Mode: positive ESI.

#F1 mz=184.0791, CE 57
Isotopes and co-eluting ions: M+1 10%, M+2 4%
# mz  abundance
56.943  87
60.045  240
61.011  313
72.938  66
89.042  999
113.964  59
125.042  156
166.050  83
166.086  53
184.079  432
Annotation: Fragment formulas: 89.042 C4H9S+, 61.011 C2H5S+, 60.045 C2H6NO+. Ion formula probably C9H14NOS+. Estimated probability 0.54. Retention time: 1.4 min.

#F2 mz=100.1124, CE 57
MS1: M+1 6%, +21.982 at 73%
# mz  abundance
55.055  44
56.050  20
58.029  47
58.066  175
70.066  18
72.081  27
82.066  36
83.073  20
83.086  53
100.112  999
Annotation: Peaks explained: 83.086 C6H11+, 58.066 C3H8N+. Tentatively Cyclohexylamine, NC1CCCCC1 (C6H13N, [M+H]+). Estimated probability 0.66. Retention time: 1.4 min.
Structure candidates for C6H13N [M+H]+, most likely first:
Cyclohexylamine, NC1CCCCC1 (0.66)
something else (0.34)

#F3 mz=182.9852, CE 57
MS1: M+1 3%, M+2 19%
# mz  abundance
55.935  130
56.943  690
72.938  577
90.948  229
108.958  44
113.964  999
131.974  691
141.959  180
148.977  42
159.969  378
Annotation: Reads as inorganic or metal-containing ion. Estimated probability 0.80. Retention time: 1.4 min.

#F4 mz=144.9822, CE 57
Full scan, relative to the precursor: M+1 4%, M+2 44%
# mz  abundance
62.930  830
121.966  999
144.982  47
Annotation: Reads as inorganic or metal-containing ion. Estimated probability 0.80. Retention time: 1.4 min.

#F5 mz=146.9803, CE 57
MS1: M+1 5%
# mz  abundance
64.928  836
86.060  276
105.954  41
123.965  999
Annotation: Reads as inorganic or metal-containing ion. Estimated probability 0.80. Retention time: 1.4 min.

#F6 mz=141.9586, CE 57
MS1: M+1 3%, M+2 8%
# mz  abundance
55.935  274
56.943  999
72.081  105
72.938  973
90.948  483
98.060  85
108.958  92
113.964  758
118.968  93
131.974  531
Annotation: Reads as inorganic or metal-containing ion. Estimated probability 0.80. Retention time: 1.4 min.

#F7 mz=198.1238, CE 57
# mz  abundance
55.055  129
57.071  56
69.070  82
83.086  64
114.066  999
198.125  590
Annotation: Assigned ions: 114.066 C4H8N3O+, 83.086 C6H11+, 69.070 C5H9+, 55.055 C4H7+. C9H16N3O2+; most likely C9H15N3O2 as [M+H]+. No structure assigned. Estimated probability 0.78. The spectrum may be mixed. Retention time: 1.4 min.

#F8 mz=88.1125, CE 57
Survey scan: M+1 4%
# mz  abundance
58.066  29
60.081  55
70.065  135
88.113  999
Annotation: Assigned ions: 60.081 C3H10N+, 58.066 C3H8N+. C5H14N+; most likely C5H13N as [M+H]+. No structure assigned. Retention time: 1.4 min.

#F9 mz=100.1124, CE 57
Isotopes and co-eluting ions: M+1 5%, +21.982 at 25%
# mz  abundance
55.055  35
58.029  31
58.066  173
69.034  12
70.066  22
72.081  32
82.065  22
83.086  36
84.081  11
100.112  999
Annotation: Fragments: 83.086 C6H11+, 58.066 C3H8N+. Tentatively Cyclohexylamine, NC1CCCCC1 (C6H13N, [M+H]+). Estimated probability 0.66. Retention time: 1.4 min.
Structure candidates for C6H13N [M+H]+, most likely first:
Cyclohexylamine, NC1CCCCC1 (0.66)
something else (0.34)

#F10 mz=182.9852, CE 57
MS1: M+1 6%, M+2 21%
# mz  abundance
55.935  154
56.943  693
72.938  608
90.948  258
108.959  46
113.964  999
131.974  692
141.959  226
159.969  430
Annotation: Reads as inorganic or metal-containing ion. Estimated probability 0.80. Retention time: 1.5 min.

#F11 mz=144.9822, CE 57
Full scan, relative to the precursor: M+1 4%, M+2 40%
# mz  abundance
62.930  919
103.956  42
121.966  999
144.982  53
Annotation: Reads as inorganic or metal-containing ion. Estimated probability 0.80. Retention time: 1.5 min.

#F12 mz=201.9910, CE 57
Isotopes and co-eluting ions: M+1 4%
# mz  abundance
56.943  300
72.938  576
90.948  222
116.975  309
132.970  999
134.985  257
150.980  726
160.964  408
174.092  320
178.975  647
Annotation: Reads as inorganic or metal-containing ion. Estimated probability 0.80. Retention time: 1.5 min.

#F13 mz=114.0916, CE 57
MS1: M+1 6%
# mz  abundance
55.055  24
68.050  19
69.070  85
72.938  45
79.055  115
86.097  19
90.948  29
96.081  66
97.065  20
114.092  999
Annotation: Assigned ions: 96.081 C6H10N+, 79.055 C6H7+, 69.070 C5H9+. Tentatively Caprolactam, OC1=NCCCCC1 (C6H11NO, [M+H]+). Estimated probability 0.66. Retention time: 1.5 min.
Structure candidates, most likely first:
Caprolactam, OC1=NCCCCC1 as [M+H]+ (0.66)
Aminocaproic acid, NCCCCCC(=O)O as [M+H-H2O]+ (0.04)
something else (0.30)

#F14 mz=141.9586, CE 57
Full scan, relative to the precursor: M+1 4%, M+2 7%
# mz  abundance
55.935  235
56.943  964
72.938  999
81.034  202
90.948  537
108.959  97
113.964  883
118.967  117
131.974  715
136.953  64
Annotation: Reads as inorganic or metal-containing ion. Estimated probability 0.80. Retention time: 1.5 min.

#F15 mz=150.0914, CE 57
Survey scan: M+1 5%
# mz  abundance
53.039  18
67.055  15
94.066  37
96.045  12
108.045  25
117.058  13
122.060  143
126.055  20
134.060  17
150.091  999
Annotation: Ion formula C9H12NO+; adduct and structure open. This scan alone may not settle the call. Estimated probability 0.95. Retention time: 1.5 min.

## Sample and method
MS platform: Thermo Q Exactive HF hybrid Orbitrap
Run type: medium control
Material: bacterial growth medium
Medium: Brain Heart Infusion
Sample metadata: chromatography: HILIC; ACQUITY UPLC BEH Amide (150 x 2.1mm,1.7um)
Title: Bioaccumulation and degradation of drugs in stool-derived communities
